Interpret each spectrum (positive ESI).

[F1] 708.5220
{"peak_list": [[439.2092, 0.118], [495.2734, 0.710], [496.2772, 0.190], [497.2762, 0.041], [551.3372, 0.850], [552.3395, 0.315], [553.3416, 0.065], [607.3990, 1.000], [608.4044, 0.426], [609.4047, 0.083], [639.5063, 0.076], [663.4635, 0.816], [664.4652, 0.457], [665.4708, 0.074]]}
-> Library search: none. Tentative formulas, best first: C44H70NO6+ 0.09. Mass differences fit C2H7N to 663.4635. Retention 11.7 min.

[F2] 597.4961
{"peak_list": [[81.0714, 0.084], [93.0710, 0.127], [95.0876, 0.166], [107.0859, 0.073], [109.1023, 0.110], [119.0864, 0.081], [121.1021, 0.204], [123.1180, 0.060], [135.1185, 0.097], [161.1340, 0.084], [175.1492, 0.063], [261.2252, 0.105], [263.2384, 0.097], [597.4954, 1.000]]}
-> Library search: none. No confident formula. Fragments with one fitting formula: 107.0859 C8H11+. Retention 11.2 min.

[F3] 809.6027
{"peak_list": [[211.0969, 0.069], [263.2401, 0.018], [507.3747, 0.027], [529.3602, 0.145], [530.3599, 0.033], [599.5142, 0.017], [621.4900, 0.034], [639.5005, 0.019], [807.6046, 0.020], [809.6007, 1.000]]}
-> A weak lead: PS 36:0, C42H82NO10P, [M+NH4]+. Confidence 0.55. Retention 11.8 min.
Annotated peaks: 211.0969 = C11H15O4+; 529.3602 = C24H54N2O8P+; 599.5142 = C36H72O4P+; 809.6007 = C42H86N2O10P+ (precursor)

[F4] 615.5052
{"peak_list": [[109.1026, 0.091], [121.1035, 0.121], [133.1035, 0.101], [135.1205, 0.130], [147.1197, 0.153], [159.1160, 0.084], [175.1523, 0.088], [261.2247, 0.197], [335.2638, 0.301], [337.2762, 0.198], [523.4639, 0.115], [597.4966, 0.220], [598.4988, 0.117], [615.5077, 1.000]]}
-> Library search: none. No confident formula. Fragments with one fitting formula: 159.1160 C12H15+. Retention 11.2 min.

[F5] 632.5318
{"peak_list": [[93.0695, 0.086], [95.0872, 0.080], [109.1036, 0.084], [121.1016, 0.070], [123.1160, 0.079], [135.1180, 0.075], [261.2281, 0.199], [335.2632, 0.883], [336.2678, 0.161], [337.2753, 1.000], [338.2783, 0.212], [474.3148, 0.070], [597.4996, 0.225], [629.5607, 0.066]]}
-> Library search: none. No confident formula. Fragments with one fitting formula: 93.0695 C7H9+. Retention 11.2 min.

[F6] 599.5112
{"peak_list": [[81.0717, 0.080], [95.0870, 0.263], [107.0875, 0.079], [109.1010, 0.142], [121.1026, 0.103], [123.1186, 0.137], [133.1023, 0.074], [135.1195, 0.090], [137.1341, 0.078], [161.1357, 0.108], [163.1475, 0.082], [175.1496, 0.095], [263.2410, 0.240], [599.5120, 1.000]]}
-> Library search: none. No confident formula. Fragments with one fitting formula: 163.1475 C12H19+, 109.1010 C8H13+. Retention 11.5 min.

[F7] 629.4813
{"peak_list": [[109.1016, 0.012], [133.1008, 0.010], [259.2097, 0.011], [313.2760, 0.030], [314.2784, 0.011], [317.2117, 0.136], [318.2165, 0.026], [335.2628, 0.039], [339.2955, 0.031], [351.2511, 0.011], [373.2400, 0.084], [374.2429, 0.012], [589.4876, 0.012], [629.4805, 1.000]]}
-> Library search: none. No confident formula. Fragments with one fitting formula: 133.1008 C10H13+, 109.1016 C8H13+. Retention 10.8 min.

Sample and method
Source given for the study: food metagenome
Acquired on: maXis
Sample metadata: material: Walnuts; food description: raw walnut; method: C18 RP-UHPLC, positive mode LC-MS/MS, Bruker maXis Impact; extract: ethanol
Data set: GFOP - Food - Plate22 grain complex
